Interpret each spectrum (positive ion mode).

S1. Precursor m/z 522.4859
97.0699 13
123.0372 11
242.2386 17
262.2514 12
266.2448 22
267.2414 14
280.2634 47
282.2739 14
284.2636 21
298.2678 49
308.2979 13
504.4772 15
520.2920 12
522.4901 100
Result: Tentative composition C33H64NO3+. Retention time: 8.7 min.

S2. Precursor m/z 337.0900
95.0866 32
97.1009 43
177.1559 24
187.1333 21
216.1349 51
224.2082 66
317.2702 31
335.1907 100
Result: Low-mass fragments fit 97.1009 C7H13+, 95.0866 C7H11+. No formula scored well. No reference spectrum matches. Retention time: 8.3 min.

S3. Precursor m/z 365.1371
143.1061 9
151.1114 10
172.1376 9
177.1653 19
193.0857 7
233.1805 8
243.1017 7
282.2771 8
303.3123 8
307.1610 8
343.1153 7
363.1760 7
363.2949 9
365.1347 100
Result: Tentative composition C20H22NaO5+. This ion alone may not settle the call. Retention time: 8.7 min.

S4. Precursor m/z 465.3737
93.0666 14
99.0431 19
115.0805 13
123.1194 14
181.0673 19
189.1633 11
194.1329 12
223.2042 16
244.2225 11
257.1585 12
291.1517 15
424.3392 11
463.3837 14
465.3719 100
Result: Tentative composition C30H50NaO2+. This ion alone may not settle the call. Retention time: 8.8 min.

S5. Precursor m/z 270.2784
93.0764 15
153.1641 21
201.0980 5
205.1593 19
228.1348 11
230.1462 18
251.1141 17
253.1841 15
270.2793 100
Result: Tentative composition C17H36NO+. Retention time: 8.8 min.

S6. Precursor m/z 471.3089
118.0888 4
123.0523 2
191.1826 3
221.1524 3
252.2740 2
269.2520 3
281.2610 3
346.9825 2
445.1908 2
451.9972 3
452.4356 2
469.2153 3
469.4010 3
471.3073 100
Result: Ion formula C27H44NaO5+; adduct and structure open. This ion alone may not settle the call. Retention time: 8.8 min.

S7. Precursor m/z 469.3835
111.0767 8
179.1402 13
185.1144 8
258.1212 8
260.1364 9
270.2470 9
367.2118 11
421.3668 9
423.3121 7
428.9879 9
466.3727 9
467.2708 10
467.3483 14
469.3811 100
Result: Tentative composition C26H54NaO5+. This ion alone may not settle the call. Retention time: 8.7 min.

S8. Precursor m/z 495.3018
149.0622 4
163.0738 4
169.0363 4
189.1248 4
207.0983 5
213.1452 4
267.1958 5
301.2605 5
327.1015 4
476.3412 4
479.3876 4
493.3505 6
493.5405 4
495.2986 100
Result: Tentative composition C29H45NaO3P+. This ion alone may not settle the call. Retention time: 8.5 min.

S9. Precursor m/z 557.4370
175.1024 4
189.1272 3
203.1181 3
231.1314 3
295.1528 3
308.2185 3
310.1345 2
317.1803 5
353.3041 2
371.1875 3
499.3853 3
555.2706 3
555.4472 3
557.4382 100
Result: Ion formula C30H62NaO7+; adduct and structure open. This ion alone may not settle the call. Retention time: 8.6 min.

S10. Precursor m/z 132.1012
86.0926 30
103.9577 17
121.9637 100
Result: Tentative composition C6H14NO2+. A better scan would help confirm this. Some main peaks are unassigned, so the spectrum may be mixed. Retention time: 8.4 min.

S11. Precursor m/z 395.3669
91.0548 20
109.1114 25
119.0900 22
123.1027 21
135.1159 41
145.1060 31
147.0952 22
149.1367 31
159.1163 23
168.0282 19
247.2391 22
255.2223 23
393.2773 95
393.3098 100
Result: Low-mass fragments fit 159.1163 C12H15+, 91.0548 C7H7+. Commonly read as 91.0548 (benzyl or tropylium), though other structures fit. No formula scored well. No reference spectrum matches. Retention time: 8.5 min.

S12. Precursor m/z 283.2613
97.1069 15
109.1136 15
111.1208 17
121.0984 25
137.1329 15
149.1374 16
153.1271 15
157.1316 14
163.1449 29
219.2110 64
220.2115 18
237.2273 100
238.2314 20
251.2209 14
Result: Low-mass fragments fit 137.1329 C10H17+. No formula scored well. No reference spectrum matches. Retention time: 8.4 min.

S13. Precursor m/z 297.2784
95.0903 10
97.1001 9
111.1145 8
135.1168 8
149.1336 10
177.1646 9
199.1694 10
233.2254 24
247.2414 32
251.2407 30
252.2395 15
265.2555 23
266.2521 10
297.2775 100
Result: C19H37O2+; most likely C19H36O2 as [M+H]+. No structure assigned. Retention time: 8.7 min.

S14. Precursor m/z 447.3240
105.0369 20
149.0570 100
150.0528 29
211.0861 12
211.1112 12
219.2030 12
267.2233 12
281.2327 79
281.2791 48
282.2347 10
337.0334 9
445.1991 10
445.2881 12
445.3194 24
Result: No formula scored well. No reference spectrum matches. Retention time: 8.4 min.

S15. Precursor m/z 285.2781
101.0617 5
125.0229 5
163.1434 4
173.1529 3 C10H21O2+
188.1667 3
211.0968 4
239.2331 4
244.1097 4
248.2406 4
257.2458 80 C16H33O2+
258.2541 12
267.1581 5
275.2527 6
285.2771 100 C18H37O2+ (precursor)
Result: [M+H]+ of C18H36O2: ethyl hexadecanoate, CCCCCCCCCCCCCCCC(=O)OCC, or an isomer much like it. Class: Fatty Acyls. A better scan would help confirm this. (p = 0.93). Retention time: 8.8 min.
Chance of each structure for C18H36O2 [M+H]+: ethyl hexadecanoate, CCCCCCCCCCCCCCCC(=O)OCC, p=0.39; not listed, p=0.61

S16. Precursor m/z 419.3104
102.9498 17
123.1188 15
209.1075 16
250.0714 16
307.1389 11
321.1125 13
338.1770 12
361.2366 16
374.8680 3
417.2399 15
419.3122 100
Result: Tentative composition C24H44NaO4+. This ion alone may not settle the call. Retention time: 8.6 min.

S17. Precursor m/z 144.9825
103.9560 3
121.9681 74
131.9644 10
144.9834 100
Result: Tentative composition C5H2N2NaS+. A better scan would help confirm this. Retention time: 8.4 min.

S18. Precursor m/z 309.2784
109.1018 8 C8H13+
111.1173 12 C8H15+
130.0778 10
149.1247 9
167.1483 8
175.1493 22
179.1849 9
189.1620 10
227.1950 19
245.2255 56 C18H29+
263.2350 100 C18H31O+
264.2424 22
270.2817 11
309.2807 66 C20H37O2+ (precursor)
Result: Likely the lipid FA 18:2 ethyl ester (C20H36O2, [M+H]+). (p = 0.75). Retention time: 8.5 min.

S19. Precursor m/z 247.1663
124.0877 100 C6H10N3+
148.0919 11
159.0854 13
189.1092 9
247.1660 39 C12H19N6+ (precursor)
Result: Ion formula C12H19N6+; adduct and structure open. A better scan would help confirm this. (p = 0.97). Retention time: 8.7 min.

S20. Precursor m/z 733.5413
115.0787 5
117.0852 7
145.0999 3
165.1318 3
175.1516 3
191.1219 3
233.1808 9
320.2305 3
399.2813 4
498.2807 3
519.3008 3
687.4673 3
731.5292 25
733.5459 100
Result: Tentative composition C38H78NaO11+. This ion alone may not settle the call. Retention time: 8.5 min.

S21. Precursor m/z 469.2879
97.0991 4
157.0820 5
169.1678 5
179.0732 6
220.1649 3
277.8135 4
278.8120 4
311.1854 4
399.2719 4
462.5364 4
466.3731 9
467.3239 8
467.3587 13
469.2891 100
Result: Tentative composition C27H42NaO5+. This ion alone may not settle the call. Retention time: 8.4 min.

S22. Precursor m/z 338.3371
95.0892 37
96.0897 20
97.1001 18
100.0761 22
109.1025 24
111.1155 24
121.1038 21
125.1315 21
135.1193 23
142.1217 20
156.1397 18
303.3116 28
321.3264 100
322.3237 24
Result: Low-mass fragments fit 125.1315 C9H17+, 111.1155 C8H15+, 97.1001 C7H13+. No formula scored well. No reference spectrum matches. Retention time: 8.4 min.

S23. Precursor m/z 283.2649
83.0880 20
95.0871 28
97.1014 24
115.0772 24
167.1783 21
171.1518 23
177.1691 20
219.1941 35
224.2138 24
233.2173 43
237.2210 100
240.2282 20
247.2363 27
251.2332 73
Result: Low-mass fragments fit 97.1014 C7H13+. No formula scored well. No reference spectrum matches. Retention time: 8.3 min.

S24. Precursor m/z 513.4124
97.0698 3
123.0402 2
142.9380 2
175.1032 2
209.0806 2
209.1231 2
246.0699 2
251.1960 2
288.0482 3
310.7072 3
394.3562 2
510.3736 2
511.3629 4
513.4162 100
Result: Tentative composition C28H58NaO6+. This ion alone may not settle the call. Retention time: 8.6 min.

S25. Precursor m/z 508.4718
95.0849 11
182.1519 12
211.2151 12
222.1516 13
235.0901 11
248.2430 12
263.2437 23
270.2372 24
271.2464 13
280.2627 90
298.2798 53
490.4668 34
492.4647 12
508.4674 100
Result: Likely the lipid Cer 32:2;O2 (C32H61NO3, [M+H]+). Retention time: 8.5 min.

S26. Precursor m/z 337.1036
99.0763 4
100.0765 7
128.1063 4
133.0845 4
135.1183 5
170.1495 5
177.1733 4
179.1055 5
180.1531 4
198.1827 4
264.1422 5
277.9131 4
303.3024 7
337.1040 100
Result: Tentative composition C18H18NaO5+. A better scan would help confirm this. Retention time: 8.6 min.

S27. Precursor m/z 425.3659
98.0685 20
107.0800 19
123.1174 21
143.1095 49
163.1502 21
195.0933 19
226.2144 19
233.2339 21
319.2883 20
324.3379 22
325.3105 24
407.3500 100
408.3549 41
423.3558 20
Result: Low-mass fragments fit 123.1174 C9H15+. No formula scored well. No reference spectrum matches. Retention time: 8.6 min.

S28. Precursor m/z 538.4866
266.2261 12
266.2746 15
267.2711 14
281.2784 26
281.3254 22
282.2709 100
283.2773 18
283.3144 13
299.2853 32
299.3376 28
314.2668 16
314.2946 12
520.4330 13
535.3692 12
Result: Tentative composition C33H64NO4+. A better scan would help confirm this. Retention time: 8.4 min.

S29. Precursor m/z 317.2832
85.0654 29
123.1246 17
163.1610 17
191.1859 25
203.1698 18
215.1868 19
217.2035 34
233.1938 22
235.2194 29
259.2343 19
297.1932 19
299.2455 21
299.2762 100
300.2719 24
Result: Low-mass fragments fit 85.0654 C5H9O+. No formula scored well. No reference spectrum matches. Retention time: 8.3 min.

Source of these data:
Species: Homo sapiens
Mass spectrometer: maXis
Preparation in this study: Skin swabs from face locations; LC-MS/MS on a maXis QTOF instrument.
Material: facial skin swab
Treatment: Colgate facial cleanser
Time: day 14, 88 hours after use
Dataset: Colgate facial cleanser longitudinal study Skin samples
